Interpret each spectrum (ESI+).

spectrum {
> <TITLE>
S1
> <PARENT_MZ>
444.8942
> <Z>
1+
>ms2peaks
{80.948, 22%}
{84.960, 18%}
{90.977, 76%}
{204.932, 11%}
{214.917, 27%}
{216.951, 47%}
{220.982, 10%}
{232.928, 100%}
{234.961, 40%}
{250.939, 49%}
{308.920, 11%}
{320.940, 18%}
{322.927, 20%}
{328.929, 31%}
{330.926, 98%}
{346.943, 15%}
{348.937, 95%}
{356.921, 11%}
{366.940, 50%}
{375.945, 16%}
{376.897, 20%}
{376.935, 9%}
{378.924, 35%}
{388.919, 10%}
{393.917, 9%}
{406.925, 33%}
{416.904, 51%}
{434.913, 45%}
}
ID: Likely inorganic or metal-containing ion. (p = 0.65). It comes off at 35 s.

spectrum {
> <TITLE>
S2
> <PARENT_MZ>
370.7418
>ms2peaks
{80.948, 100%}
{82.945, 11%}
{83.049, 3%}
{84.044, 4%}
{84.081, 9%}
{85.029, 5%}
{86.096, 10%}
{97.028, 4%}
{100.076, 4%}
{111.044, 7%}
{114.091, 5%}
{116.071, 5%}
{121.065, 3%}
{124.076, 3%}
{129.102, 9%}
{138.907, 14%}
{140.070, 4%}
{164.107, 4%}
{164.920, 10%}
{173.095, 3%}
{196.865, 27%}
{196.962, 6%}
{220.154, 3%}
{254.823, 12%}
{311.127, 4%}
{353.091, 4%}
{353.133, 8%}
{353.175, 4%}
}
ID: Small ions: 129.102 C6H13N2O+, 114.091 C6H12NO+, 111.044 C6H7O2+, 86.096 C5H12N+, 84.081 C5H10N+. It comes off at 39 s.

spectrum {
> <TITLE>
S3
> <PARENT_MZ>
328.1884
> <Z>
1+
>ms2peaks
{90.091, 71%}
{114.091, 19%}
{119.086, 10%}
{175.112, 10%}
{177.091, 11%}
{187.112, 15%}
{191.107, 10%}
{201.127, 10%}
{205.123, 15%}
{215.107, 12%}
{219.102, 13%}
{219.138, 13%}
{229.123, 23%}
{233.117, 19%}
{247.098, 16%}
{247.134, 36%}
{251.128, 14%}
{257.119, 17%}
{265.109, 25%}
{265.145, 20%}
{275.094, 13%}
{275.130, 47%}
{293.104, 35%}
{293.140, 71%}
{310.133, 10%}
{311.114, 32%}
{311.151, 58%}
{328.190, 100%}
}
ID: Likely calcium adduct ion: CaC12H31N3O3Na+. (p = 0.55). It comes off at 291 s.

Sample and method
Source given for the study: environmental samples
Instrument: Q Exactive
Study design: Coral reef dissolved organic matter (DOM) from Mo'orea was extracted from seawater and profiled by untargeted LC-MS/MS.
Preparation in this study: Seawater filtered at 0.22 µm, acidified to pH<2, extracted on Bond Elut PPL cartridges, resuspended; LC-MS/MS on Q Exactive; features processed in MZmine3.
Setting: coral reef, Mo'orea
Method: Q Exactive LC-MS/MS, PPL extract
Material: seawater DOM (PPL extract)
Project: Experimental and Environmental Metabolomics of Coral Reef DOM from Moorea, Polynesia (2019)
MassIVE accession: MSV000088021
